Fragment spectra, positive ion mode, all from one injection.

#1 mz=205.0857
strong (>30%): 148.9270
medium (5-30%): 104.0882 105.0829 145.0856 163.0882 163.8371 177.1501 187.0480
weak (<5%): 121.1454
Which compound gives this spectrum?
Ion formula probably C12H13O3+. This scan alone may not settle the call. Some main peaks are unassigned, so the spectrum may be mixed. Eluted at 13.3 min.

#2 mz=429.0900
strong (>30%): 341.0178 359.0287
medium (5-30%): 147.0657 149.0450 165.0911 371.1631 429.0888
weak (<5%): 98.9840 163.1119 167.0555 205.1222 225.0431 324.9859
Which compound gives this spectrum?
Likely siloxane background ion. Confidence 0.95. Eluted at 12.8 min.

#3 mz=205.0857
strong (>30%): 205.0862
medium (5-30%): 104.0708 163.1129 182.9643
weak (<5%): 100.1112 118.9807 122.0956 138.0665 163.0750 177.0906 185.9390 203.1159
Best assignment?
Ion formula probably C12H13O3+. This scan alone may not settle the call. Eluted at 12.2 min.

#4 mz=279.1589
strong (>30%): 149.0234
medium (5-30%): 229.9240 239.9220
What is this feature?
Ion C16H23O4+, likely [M+H]+ of C16H22O4; structure open. This scan alone may not settle the call. Confidence 0.90. Eluted at 12.6 min.
Chance of each structure for C16H22O4 [M+H]+: 0.29 Dibutyl phthalate, CCCCOC(=O)c1ccccc1C(=O)OCCCC; 0.09 Diisobutyl phthalate, CC(C)COC(=O)c1ccccc1C(=O)OCC(C)C; 0.06 MEHP, CCCCC(CC)COC(=O)c1ccccc1C(=O)O; 0.04 Octyl hydrogen phthalate, CCCCCCCCOC(=O)c1ccccc1C(=O)O; 0.52 other
Fragment ions: 149.0234 = C8H5O3+

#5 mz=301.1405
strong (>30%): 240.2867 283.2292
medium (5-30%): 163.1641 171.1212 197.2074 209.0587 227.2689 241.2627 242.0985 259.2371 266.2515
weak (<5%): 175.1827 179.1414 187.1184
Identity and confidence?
Composition C16H22NaO4+; not identified further. Another ion of the same compound would help confirm this. Some main peaks are unassigned, so the spectrum may be mixed. Eluted at 13.3 min.

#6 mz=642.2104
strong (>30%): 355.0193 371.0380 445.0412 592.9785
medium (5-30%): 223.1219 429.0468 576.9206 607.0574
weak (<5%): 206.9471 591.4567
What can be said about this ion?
Likely siloxane background ion. This scan alone may not settle the call. Confidence 0.93. Eluted at 13.0 min.

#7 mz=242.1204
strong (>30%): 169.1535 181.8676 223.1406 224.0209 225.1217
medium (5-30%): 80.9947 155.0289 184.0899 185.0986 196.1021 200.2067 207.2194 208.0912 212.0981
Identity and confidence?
Ion formula probably C12H20NO2S+. This scan alone may not settle the call. Some main peaks are unassigned, so the spectrum may be mixed. Eluted at 11.5 min.

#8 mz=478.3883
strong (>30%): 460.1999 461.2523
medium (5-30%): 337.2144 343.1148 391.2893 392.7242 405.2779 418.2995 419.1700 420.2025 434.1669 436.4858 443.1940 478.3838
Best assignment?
Ion formula probably C29H52NO4+. This scan alone may not settle the call. Some main peaks are unassigned, so the spectrum may be mixed. Eluted at 12.0 min.

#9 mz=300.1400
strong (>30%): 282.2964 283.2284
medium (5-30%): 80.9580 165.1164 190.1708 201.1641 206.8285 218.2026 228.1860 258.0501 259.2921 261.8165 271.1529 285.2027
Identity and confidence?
Ion formula probably C10H18N7O4+. This scan alone may not settle the call. Some main peaks are unassigned, so the spectrum may be mixed. Eluted at 11.7 min.

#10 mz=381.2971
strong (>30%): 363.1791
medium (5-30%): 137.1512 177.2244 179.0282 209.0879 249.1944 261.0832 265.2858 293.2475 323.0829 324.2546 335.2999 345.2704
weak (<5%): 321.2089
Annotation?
Ion formula probably C21H42NaO4+. Another ion of the same compound would help confirm this. Some main peaks are unassigned, so the spectrum may be mixed. Eluted at 11.7 min.

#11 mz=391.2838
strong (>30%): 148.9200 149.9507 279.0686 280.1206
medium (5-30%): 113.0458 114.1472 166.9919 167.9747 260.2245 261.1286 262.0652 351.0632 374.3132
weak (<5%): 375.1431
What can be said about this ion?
Ion formula probably C24H39O4+. This scan alone may not settle the call. Some main peaks are unassigned, so the spectrum may be mixed. Eluted at 12.3 min.

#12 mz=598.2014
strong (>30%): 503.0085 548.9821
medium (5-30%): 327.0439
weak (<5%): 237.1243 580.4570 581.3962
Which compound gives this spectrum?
Likely siloxane background ion. This scan alone may not settle the call. Confidence 0.93. Eluted at 12.3 min.

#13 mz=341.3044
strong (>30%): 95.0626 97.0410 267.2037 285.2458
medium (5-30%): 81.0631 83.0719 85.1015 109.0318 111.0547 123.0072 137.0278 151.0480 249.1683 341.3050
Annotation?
Ion formula probably C21H41O3+. Some main peaks are unassigned, so the spectrum may be mixed. Eluted at 11.8 min.

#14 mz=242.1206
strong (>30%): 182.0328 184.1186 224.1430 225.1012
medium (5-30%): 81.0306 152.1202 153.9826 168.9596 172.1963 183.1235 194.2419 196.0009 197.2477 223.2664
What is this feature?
Ion formula probably C12H20NO2S+. This scan alone may not settle the call. Some main peaks are unassigned, so the spectrum may be mixed. Eluted at 12.6 min.

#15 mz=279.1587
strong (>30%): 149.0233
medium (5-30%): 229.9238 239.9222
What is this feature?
Ion C16H23O4+, likely [M+H]+ of C16H22O4; structure open. Likely class: Benzene and substituted derivatives. Confidence 0.92. Eluted at 13.1 min.
Chance of each structure for C16H22O4 [M+H]+: 0.30 Dibutyl phthalate, CCCCOC(=O)c1ccccc1C(=O)OCCCC; 0.08 Diisobutyl phthalate, CC(C)COC(=O)c1ccccc1C(=O)OCC(C)C; 0.05 MEHP, CCCCC(CC)COC(=O)c1ccccc1C(=O)O; 0.05 Octyl hydrogen phthalate, CCCCCCCCOC(=O)c1ccccc1C(=O)O; 0.52 other
Fragment ions: 149.0233 = C8H5O3+

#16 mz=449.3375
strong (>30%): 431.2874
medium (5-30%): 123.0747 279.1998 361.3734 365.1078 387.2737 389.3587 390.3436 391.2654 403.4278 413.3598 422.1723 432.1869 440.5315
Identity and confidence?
Ion formula probably C26H45N2O4+. This scan alone may not settle the call. Some main peaks are unassigned, so the spectrum may be mixed. Eluted at 12.4 min.

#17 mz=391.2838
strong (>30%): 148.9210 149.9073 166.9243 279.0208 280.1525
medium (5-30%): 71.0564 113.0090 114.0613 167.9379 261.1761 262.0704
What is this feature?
Ion formula probably C24H39O4+. This scan alone may not settle the call. Some main peaks are unassigned, so the spectrum may be mixed. Eluted at 11.8 min.

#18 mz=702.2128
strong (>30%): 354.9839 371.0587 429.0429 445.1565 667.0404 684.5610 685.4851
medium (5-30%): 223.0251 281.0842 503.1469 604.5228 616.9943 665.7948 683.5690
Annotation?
Likely siloxane background ion. This scan alone may not settle the call. Confidence 0.93. Eluted at 11.9 min.

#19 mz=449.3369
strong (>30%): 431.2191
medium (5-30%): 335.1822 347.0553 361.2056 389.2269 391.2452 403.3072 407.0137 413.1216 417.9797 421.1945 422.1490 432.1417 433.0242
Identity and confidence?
Ion formula probably C26H45N2O4+. This scan alone may not settle the call. Some main peaks are unassigned, so the spectrum may be mixed. Eluted at 11.8 min.

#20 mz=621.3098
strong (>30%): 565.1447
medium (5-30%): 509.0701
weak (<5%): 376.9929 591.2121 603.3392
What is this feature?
Composition C33H51O7P2+; not identified further. This scan alone may not settle the call. Some main peaks are unassigned, so the spectrum may be mixed. Eluted at 12.9 min.

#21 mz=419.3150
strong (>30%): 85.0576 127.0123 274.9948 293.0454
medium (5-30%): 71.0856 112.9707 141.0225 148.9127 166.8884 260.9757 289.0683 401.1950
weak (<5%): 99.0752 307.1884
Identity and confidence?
Composition C26H43O4+; not identified further. This scan alone may not settle the call. Some main peaks are unassigned, so the spectrum may be mixed. Eluted at 13.2 min.

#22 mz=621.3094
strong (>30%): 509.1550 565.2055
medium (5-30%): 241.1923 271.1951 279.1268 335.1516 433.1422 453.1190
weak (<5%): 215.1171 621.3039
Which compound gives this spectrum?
Composition C33H51O7P2+; not identified further. This scan alone may not settle the call. Some main peaks are unassigned, so the spectrum may be mixed. Eluted at 12.2 min.

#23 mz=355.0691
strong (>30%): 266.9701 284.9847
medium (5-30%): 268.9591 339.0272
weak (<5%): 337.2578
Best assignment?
Likely inorganic or metal-containing ion. Confidence 0.80. Eluted at 13.0 min.

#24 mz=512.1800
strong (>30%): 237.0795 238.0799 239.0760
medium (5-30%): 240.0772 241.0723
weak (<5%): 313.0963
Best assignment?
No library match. No formula scored well. Eluted at 12.1 min.

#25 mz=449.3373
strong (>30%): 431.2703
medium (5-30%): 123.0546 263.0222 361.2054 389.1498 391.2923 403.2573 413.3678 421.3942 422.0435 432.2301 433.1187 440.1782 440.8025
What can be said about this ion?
Ion formula probably C26H45N2O4+. This scan alone may not settle the call. Some main peaks are unassigned, so the spectrum may be mixed. Eluted at 13.0 min.

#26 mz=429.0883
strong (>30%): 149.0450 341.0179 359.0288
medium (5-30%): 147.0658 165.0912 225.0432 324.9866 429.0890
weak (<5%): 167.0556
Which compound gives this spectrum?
Likely siloxane background ion. Confidence 0.95. Eluted at 13.2 min.

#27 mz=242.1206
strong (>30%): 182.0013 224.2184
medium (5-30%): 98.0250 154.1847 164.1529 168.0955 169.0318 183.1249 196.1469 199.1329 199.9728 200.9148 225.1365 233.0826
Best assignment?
Ion formula probably C12H20NO2S+. This scan alone may not settle the call. Some main peaks are unassigned, so the spectrum may be mixed. Eluted at 13.2 min.

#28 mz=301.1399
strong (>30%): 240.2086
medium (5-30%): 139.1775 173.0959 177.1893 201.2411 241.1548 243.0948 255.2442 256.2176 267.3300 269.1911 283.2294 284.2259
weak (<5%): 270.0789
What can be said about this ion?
Ion formula probably C16H22NaO4+. This scan alone may not settle the call. Some main peaks are unassigned, so the spectrum may be mixed. Eluted at 12.2 min.

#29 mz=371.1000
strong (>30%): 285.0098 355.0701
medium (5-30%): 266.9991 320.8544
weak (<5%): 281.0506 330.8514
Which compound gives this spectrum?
Likely siloxane background ion. This scan alone may not settle the call. Confidence 0.93. Eluted at 13.1 min.

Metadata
Organism or sample type: Homo sapiens
Mass spectrometer: LTQ Velos ETD
Preparation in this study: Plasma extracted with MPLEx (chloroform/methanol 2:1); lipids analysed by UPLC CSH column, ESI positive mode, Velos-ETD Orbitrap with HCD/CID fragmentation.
Material: blood plasma
Clinical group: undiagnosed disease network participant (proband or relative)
Method: LC-MS/MS lipidomics, positive mode
Project: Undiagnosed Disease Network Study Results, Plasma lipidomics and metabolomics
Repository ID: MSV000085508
